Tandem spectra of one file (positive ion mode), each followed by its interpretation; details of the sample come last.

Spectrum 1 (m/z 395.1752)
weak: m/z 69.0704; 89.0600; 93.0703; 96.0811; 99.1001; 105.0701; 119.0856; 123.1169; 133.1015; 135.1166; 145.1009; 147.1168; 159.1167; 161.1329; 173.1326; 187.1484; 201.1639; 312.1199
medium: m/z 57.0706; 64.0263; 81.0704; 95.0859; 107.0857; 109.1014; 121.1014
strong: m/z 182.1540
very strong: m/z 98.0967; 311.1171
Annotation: By mass alone: 109.1014 C8H13+, 98.0967 C6H12N+, 95.0859 C7H11+, 81.0704 C6H9+. tR 416 s.

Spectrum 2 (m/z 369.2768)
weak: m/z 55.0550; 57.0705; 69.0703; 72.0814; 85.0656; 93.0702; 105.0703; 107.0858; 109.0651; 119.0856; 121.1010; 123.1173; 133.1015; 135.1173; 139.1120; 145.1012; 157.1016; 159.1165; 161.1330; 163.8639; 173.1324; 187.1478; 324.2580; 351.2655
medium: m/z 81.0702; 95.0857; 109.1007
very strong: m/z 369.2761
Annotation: By mass alone: 173.1324 C13H17+, 157.1016 C12H13+, 139.1120 C9H15O+, 119.0856 C9H11+, 109.0651 C7H9O+, 107.0858 C8H11+, 105.0703 C8H9+, 95.0857 C7H11+, 93.0702 C7H9+, 81.0702 C6H9+, 69.0703 C5H9+. tR 416 s.

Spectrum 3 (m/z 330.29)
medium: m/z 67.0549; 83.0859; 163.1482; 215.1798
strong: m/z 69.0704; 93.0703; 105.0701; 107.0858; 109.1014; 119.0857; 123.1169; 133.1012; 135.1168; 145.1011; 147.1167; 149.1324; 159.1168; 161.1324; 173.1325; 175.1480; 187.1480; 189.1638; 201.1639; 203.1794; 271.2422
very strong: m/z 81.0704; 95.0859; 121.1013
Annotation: By mass alone: 173.1325 C13H17+, 163.1482 C12H19+, 149.1324 C11H17+, 119.0857 C9H11+, 109.1014 C8H13+, 107.0858 C8H11+, 105.0701 C8H9+, 95.0859 C7H11+, 93.0703 C7H9+, 83.0859 C6H11+, 81.0704 C6H9+. tR 417 s.

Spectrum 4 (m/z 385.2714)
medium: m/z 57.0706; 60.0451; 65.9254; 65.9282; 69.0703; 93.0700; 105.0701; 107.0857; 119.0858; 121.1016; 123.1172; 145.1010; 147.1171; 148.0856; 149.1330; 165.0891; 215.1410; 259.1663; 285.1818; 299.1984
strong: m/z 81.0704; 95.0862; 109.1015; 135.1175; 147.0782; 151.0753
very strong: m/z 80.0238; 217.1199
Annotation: By mass alone: 149.1330 C11H17+, 119.0858 C9H11+, 109.1015 C8H13+, 107.0857 C8H11+, 105.0701 C8H9+, 93.0700 C7H9+, 81.0704 C6H9+, 69.0703 C5H9+. tR 417 s.

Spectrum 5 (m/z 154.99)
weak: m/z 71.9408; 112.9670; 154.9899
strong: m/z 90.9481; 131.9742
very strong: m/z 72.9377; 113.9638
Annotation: Likely inorganic or metal-containing ion. Confidence 0.80. tR 417 s.

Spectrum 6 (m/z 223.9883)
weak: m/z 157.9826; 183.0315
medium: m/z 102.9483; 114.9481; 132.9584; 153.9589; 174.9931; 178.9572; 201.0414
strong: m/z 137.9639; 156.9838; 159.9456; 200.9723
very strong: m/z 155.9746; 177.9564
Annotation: Likely inorganic or metal-containing ion. Confidence 0.80. tR 417 s.

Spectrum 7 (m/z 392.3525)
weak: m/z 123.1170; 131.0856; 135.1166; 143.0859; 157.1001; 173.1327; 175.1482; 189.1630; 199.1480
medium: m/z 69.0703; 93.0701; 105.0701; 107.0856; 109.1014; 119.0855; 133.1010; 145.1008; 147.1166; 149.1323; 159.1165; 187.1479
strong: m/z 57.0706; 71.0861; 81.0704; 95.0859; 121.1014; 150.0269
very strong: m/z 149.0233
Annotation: By mass alone: 119.0855 C9H11+, 109.1014 C8H13+, 107.0856 C8H11+, 105.0701 C8H9+, 95.0859 C7H11+, 93.0701 C7H9+, 81.0704 C6H9+, 69.0703 C5H9+. tR 417 s.

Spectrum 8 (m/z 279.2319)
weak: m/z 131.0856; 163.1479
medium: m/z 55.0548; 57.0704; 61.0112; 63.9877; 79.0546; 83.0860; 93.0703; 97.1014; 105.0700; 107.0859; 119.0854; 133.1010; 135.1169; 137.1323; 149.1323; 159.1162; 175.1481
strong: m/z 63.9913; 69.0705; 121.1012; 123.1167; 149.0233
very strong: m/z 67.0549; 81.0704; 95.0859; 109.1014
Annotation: By mass alone: 149.1323 C11H17+, 137.1323 C10H17+, 119.0854 C9H11+, 109.1014 C8H13+, 107.0859 C8H11+, 105.0700 C8H9+, 97.1014 C7H13+, 95.0859 C7H11+, 93.0703 C7H9+, 83.0860 C6H11+, 81.0704 C6H9+, 79.0546 C6H7+. tR 418 s.

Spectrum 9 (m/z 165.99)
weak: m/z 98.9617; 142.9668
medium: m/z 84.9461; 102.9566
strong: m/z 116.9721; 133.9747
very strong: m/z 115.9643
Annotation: Likely inorganic or metal-containing ion. Confidence 0.80. tR 419 s.

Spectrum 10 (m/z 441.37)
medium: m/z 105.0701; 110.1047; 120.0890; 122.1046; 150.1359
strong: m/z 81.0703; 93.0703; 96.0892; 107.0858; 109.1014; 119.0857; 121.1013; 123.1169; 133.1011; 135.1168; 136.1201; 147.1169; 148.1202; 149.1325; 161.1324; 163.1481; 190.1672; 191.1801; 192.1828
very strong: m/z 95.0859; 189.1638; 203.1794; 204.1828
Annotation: By mass alone: 163.1481 C12H19+, 149.1325 C11H17+, 119.0857 C9H11+, 109.1014 C8H13+, 107.0858 C8H11+, 105.0701 C8H9+, 95.0859 C7H11+, 93.0703 C7H9+, 81.0703 C6H9+. tR 419 s.

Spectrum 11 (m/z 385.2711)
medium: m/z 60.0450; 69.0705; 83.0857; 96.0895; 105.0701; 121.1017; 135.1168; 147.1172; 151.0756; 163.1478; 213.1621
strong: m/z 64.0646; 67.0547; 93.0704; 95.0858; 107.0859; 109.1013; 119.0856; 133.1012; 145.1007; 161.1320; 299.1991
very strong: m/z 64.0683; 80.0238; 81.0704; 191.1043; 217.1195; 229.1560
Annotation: By mass alone: 151.0756 C9H11O2+, 119.0856 C9H11+, 109.1013 C8H13+, 107.0859 C8H11+, 105.0701 C8H9+, 95.0858 C7H11+, 93.0704 C7H9+, 83.0857 C6H11+, 81.0704 C6H9+, 67.0547 C5H7+. tR 421 s.

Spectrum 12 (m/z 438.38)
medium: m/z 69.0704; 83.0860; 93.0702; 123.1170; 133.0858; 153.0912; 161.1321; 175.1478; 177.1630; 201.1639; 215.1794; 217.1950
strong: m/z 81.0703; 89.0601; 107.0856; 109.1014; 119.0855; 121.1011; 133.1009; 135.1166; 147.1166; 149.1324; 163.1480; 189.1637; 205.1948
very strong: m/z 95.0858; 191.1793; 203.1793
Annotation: By mass alone: 163.1480 C12H19+, 153.0912 C9H13O2+, 149.1324 C11H17+, 119.0855 C9H11+, 109.1014 C8H13+, 107.0856 C8H11+, 95.0858 C7H11+, 93.0702 C7H9+, 89.0601 C4H9O2+, 83.0860 C6H11+, 81.0703 C6H9+, 69.0704 C5H9+. Possible markers: 89.0601 (polyethylene glycol unit). tR 421 s.

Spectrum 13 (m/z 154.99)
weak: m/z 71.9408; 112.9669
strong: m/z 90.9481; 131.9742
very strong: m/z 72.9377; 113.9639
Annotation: Likely inorganic or metal-containing ion. Confidence 0.80. tR 422 s.

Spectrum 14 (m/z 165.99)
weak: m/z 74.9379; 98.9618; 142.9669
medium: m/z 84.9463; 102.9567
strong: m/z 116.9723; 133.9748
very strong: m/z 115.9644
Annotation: Likely inorganic or metal-containing ion. Confidence 0.80. tR 422 s.

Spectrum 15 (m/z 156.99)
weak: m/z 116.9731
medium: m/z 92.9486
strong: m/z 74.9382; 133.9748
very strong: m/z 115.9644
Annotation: Likely inorganic or metal-containing ion. Confidence 0.80. tR 422 s.

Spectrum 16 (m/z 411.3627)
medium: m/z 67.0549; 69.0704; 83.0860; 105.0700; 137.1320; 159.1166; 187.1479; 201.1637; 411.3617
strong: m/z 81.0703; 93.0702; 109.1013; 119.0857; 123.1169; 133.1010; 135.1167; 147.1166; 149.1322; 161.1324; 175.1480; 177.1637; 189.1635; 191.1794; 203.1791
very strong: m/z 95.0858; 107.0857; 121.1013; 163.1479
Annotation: By mass alone: 163.1479 C12H19+, 149.1322 C11H17+, 119.0857 C9H11+, 109.1013 C8H13+, 107.0857 C8H11+, 105.0700 C8H9+, 95.0858 C7H11+, 93.0702 C7H9+, 83.0860 C6H11+, 81.0703 C6H9+, 69.0704 C5H9+. tR 423 s.

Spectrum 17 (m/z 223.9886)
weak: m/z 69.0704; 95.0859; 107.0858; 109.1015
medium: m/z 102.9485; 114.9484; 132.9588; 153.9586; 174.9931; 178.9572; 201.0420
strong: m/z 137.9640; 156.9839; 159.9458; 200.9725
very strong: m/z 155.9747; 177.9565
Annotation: Likely inorganic or metal-containing ion. Confidence 0.80. tR 423 s.

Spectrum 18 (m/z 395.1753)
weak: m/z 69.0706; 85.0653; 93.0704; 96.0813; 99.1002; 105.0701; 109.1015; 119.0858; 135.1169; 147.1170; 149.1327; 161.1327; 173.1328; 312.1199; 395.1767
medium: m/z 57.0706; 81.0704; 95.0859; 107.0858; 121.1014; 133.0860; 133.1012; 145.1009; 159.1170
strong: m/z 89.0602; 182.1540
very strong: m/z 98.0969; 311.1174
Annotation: By mass alone: 98.0969 C6H12N+, 95.0859 C7H11+, 89.0602 C4H9O2+, 81.0704 C6H9+. Possible markers: 89.0602 (polyethylene glycol unit). tR 423 s.

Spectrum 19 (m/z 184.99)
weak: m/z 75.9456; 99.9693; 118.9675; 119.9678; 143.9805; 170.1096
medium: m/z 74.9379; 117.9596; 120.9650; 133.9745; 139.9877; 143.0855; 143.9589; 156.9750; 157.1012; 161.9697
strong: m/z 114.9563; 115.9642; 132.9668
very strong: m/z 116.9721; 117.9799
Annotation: Likely inorganic or metal-containing ion. Confidence 0.80. tR 425 s.

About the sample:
Sample origin: Euphorbiaceae
MS platform: Q-Exactive Plus
Study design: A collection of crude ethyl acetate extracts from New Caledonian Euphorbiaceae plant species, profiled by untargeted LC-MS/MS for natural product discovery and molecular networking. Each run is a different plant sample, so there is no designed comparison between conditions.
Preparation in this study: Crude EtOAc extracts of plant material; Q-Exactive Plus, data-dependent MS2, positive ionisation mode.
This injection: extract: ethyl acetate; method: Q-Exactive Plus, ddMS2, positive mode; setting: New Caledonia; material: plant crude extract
Dataset: New Caledonian Euphorbiaceae part1
Keywords: euphorbiaceae, new-caledonia
